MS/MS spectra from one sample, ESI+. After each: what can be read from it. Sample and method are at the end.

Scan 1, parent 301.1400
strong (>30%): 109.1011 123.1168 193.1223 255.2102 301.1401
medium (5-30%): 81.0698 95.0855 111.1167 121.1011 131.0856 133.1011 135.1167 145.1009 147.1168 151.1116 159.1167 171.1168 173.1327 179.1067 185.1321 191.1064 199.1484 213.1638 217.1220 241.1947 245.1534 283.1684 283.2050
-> Ion C16H22NaO4+, likely [M+Na]+ of C16H22O4; structure open. RT 19.5 min.
Annotated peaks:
81.0698 C6H9+
95.0855 C7H11+
109.1011 C8H13+
111.1167 C8H15+
121.1011 C9H13+
123.1168 C9H15+
131.0856 C10H11+
133.1011 C10H13+
135.1167 C10H15+
145.1009 C11H13+
147.1168 C11H15+
151.1116 C10H15O+
159.1167 C12H15+
171.1168 C13H15+
173.1327 C13H17+
179.1067 C11H15O2+
185.1321 C14H17+
191.1064 C12H15O2+
193.1223 C12H17O2+
199.1484 C15H19+
217.1220 C14H17O2+ (C2H5NaO2 lost)
301.1401 precursor
Structure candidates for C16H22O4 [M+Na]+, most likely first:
Dibutyl phthalate, CCCCOC(=O)c1ccccc1C(=O)OCCCC (8%)
Dibutyl terephthalate, CCCCOC(=O)c1ccc(C(=O)OCCCC)cc1 (7%)
Diisobutyl phthalate, CC(C)COC(=O)c1ccccc1C(=O)OCC(C)C (3%)
other (82%)

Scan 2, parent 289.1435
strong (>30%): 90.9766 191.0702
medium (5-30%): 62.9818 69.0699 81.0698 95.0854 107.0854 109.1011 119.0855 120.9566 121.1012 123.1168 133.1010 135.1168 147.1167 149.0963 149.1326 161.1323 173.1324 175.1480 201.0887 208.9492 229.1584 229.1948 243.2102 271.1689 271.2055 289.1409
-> Ion C17H21O4+, likely [M+H]+ of C17H20O4; structure open. RT 19.4 min.
Annotated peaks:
69.0699 C5H9+
81.0698 C6H9+
95.0854 C7H11+
107.0854 C8H11+
109.1011 C8H13+
119.0855 C9H11+
121.1012 C9H13+
123.1168 C9H15+
133.1010 C10H13+
135.1168 C10H15+
147.1167 C11H15+
149.0963 C10H13O+
149.1326 C11H17+
161.1323 C12H17+
173.1324 C13H17+
175.1480 C13H19+
191.0702 C11H11O3+ (C6H10O lost)
289.1409 precursor

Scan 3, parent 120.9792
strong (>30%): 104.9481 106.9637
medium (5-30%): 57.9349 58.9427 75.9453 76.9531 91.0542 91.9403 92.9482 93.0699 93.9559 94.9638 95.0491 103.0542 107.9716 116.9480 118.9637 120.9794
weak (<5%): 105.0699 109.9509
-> Likely inorganic or metal-containing ion. RT 19.5 min.

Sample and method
Instrument: Q Exactive HF
Study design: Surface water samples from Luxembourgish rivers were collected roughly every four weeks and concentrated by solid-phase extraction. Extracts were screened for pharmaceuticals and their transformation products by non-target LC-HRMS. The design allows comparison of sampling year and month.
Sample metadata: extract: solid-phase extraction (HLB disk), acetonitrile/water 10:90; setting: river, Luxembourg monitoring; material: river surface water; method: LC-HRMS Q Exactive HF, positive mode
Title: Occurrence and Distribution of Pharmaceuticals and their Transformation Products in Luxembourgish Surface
